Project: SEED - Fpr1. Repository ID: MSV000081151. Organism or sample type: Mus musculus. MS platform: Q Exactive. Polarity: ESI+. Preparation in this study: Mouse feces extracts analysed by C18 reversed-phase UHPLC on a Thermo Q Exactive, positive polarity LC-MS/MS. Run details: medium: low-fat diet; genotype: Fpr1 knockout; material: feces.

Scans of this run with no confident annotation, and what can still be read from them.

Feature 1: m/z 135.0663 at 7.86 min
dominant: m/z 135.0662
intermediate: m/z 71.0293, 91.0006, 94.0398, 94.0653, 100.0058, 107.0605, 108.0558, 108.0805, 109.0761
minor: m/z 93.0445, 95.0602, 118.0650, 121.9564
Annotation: Best ion formula, uncertain: C6H7N4+.

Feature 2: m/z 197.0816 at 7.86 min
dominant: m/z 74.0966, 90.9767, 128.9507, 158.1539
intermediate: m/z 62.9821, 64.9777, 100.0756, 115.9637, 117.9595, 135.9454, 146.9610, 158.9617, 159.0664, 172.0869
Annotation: Low-mass fragments fit 159.0664 C8H7N4+.

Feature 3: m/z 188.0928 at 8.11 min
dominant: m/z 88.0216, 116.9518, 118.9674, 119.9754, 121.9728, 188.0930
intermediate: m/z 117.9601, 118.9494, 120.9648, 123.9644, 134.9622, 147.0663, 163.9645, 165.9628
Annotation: Best ion formula, uncertain: C9H10N5+. This spectrum alone may not be enough to confirm it. Much of the strong signal is not assigned to this ion.

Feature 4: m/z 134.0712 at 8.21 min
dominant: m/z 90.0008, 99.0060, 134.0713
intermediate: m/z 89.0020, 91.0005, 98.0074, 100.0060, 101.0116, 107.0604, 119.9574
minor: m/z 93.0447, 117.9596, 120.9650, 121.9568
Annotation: Best ion formula, uncertain: C7H8N3+.

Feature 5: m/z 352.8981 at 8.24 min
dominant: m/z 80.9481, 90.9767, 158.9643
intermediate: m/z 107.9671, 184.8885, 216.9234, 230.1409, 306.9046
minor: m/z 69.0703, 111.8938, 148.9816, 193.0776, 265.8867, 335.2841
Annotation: Likely inorganic or metal-containing ion.

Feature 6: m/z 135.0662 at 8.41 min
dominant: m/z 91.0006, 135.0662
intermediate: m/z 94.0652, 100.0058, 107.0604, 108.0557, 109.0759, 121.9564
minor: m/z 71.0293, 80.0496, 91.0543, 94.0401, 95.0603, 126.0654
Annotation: Best ion formula, uncertain: C6H7N4+.
